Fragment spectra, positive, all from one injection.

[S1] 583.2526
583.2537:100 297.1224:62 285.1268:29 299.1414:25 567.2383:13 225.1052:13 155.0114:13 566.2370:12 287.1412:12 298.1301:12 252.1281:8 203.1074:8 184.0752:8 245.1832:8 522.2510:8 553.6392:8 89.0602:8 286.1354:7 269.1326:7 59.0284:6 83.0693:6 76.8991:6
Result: Best ion formula, uncertain: C33H35N4O6+. tR 285 s.
Fragment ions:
184.0752 = C12H10NO+
203.1074 = C13H15O2+
269.1326 = C21H17+
285.1268 = C21H17O+
297.1224 = C17H17N2O3+
298.1301 = C14H20NO6+
567.2383 = C33H33N3O6+•
583.2537 = precursor
Ranked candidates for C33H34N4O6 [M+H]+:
C=CC1=C(C)C(=O)NC1=Cc1[nH]c(Cc2[nH]c3c(c2CCC(=O)O)C(C)C2=C(C=C)C(=O)NC2=C3)c(CCC(=O)O)c1C: 0.11
C=Cc1c(C=C2NC(=O)C(CCC(=O)O)=C2C)[nH]c(C=c2[nH]c(=CC3=NC(=O)C(CCC(=O)O)=C3C)c(C)c2C=C)c1C: 0.08
something else: 0.81

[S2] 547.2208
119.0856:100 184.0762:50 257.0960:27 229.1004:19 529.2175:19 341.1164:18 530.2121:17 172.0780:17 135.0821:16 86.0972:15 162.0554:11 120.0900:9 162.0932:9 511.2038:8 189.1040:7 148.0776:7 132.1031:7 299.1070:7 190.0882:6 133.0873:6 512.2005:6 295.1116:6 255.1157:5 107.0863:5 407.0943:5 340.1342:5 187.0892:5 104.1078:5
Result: Fragments with one fitting formula: 119.0856 C9H11+, 86.0972 C5H12N+. Formula: undetermined. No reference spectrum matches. tR 286 s.

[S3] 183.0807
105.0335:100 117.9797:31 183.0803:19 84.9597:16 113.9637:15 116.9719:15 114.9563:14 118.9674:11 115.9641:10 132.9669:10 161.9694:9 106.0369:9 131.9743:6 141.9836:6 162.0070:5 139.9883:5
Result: [M+H]+ of C13H10O, probably Benzophenone, O=C(c1ccccc1)c1ccccc1. tR 287 s.

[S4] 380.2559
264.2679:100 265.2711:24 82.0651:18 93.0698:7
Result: Probably SPBP 18:1;O2, C18H38NO5P, as [M+H]+. tR 288 s.

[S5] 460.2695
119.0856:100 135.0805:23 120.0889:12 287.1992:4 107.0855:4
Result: Best ion formula, uncertain: C26H38NO6+. This scan alone may not settle the call. tR 288 s.
Fragment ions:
107.0855 = C8H11+
119.0856 = C9H11+
135.0805 = C9H11O+
287.1992 = C19H27O2+

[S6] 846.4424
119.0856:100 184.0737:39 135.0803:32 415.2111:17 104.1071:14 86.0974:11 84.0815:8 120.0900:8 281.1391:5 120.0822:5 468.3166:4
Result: Fragments with one fitting formula: 119.0856 C9H11+, 104.1071 C5H14NO+, 86.0974 C5H12N+, 84.0815 C5H10N+. Formula: undetermined. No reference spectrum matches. tR 289 s.

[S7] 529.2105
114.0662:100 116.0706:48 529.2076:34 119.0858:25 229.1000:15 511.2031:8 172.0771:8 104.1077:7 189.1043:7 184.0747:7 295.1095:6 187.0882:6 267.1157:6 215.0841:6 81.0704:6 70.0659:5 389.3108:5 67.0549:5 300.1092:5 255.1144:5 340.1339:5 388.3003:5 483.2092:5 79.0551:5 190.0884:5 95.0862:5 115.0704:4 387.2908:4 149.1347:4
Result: Fragments with one fitting formula: 119.0858 C9H11+, 116.0706 C5H10NO2+, 104.1077 C5H14NO+, 81.0704 C6H9+, 70.0659 C4H8N+. Formula: undetermined. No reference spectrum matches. tR 289 s.

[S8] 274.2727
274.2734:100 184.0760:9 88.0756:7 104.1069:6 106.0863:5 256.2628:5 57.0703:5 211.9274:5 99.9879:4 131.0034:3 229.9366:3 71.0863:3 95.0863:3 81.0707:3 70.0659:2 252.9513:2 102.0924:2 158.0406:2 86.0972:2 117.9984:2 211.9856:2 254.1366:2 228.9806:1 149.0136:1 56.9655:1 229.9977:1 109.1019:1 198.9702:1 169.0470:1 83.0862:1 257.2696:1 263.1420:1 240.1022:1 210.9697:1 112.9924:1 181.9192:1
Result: Precursor loses H2O to 256.2628. Fragments with one fitting formula: 106.0863 C4H12NO2+, 104.1069 C5H14NO+, 88.0756 C4H10NO+, 71.0863 C5H11+, 70.0659 C4H8N+, 57.0703 C4H9+. Commonly read as 104.1069 (choline), 70.0659 (proline immonium), though other structures fit. Formula: undetermined. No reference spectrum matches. tR 289 s.

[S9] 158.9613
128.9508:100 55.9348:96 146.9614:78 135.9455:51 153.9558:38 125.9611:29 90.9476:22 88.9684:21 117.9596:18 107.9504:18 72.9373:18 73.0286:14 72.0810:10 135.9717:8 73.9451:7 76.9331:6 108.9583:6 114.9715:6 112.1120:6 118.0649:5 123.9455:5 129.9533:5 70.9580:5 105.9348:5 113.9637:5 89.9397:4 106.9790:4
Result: Reads as inorganic or metal-containing ion. tR 289 s.

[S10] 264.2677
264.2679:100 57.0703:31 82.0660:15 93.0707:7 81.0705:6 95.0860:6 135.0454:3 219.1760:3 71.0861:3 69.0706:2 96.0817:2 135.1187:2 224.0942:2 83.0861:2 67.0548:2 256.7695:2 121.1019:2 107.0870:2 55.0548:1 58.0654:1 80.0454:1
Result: The ion is C18H34N+. This scan alone may not settle the call. tR 289 s.
Fragment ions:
55.0548 = C4H7+
57.0703 = C4H9+
58.0654 = C3H8N+
67.0548 = C5H7+
69.0706 = C5H9+
71.0861 = C5H11+
81.0705 = C6H9+
82.0660 = C5H8N+
83.0861 = C6H11+
93.0707 = C7H9+
95.0860 = C7H11+
96.0817 = C6H10N+
121.1019 = C9H13+
264.2679 = precursor

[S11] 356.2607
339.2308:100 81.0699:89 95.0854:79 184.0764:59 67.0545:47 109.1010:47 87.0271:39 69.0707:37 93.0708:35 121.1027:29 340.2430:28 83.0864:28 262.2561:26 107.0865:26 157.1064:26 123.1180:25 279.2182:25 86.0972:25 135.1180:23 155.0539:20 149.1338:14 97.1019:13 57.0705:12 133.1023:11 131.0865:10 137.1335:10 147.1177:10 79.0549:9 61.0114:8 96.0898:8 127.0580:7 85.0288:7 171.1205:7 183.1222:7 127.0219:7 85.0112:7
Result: Fragments with one fitting formula: 147.1177 C11H15+, 137.1335 C10H17+, 131.0865 C10H11+, 109.1010 C8H13+, 107.0865 C8H11+, 97.1019 C7H13+, 95.0854 C7H11+, 93.0708 C7H9+, 86.0972 C5H12N+, 85.0288 C4H5O2+, 83.0864 C6H11+, 81.0699 C6H9+, 79.0549 C6H7+, 69.0707 C5H9+, 67.0545 C5H7+, 57.0705 C4H9+. Commonly read as 86.0972 (leucine or isoleucine immonium), though other structures fit. Candidate ion formulas, none certain: C23H34NO2+, score 0.34. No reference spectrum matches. tR 290 s.

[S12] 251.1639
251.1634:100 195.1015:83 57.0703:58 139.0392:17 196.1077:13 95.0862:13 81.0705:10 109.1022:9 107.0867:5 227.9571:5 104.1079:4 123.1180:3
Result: Tentatively 3,5-Di-Tert-Butyl-4-Hydroxybenzoic Acid, CC(C)(C)c1cc(C(=O)O)cc(C(C)(C)C)c1O (C15H22O3, [M+H]+). Likely class: Benzene and substituted derivatives. tR 290 s.
Fragment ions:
57.0703 = C4H9+
81.0705 = C6H9+
95.0862 = C7H11+
109.1022 = C8H13+
139.0392 = C7H7O3+
195.1015 = C11H15O3+ (loss of C4H8)
251.1634 = precursor
Ranked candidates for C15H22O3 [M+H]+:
3,5-Di-Tert-Butyl-4-Hydroxybenzoic Acid, CC(C)(C)c1cc(C(=O)O)cc(C(C)(C)C)c1O: 0.68
something else: 0.32

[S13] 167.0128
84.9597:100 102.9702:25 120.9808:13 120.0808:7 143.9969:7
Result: Reads as inorganic or metal-containing ion. tR 292 s.

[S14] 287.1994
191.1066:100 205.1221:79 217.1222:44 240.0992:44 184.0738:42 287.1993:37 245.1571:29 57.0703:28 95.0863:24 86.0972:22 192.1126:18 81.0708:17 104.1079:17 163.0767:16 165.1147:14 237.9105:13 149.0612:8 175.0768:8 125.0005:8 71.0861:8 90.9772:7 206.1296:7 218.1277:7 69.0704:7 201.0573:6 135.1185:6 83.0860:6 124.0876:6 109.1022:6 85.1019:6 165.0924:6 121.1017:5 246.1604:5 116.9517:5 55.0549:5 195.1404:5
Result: Fragments with one fitting formula: 121.1017 C9H13+, 109.1022 C8H13+, 104.1079 C5H14NO+, 95.0863 C7H11+, 86.0972 C5H12N+, 85.1019 C6H13+, 83.0860 C6H11+, 81.0708 C6H9+, 71.0861 C5H11+, 69.0704 C5H9+, 57.0703 C4H9+, 55.0549 C4H7+. Commonly read as 104.1079 (choline), though other structures fit. Formula: undetermined. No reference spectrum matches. tR 292 s.

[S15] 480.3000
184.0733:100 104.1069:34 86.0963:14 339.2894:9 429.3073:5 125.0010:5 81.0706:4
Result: Fragments with one fitting formula: 104.1069 C5H14NO+, 86.0963 C5H12N+. Commonly read as 104.1069 (choline), though other structures fit. Formula: undetermined. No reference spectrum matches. tR 293 s.

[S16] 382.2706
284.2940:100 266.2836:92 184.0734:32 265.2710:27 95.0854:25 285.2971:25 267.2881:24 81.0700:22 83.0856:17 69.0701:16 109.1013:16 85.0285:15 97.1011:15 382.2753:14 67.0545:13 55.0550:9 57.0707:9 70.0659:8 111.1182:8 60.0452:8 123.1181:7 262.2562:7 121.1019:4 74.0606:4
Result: A weak lead: SPBP 18:0;O2, C18H40NO5P, [M+H]+. tR 293 s.
Fragment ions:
55.0550 = C4H7+
57.0707 = C4H9+
60.0452 = C2H6NO+
67.0545 = C5H7+
69.0701 = C5H9+
70.0659 = C4H8N+
74.0606 = C3H8NO+
81.0700 = C6H9+
83.0856 = C6H11+
85.0285 = C4H5O2+
95.0854 = C7H11+
97.1011 = C7H13+
109.1013 = C8H13+
121.1019 = C9H13+
184.0734 = C5H15NO4P+
284.2940 = C18H38NO+ (loss of H3PO4)
382.2753 = precursor

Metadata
Source: Homo sapiens
Instrument: Q Exactive
Preparation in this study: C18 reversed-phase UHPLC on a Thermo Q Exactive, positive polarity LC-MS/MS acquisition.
Method: C18 RP-UHPLC, positive mode, Q Exactive
Material: blood plasma
Data set: ONR HumanStudy
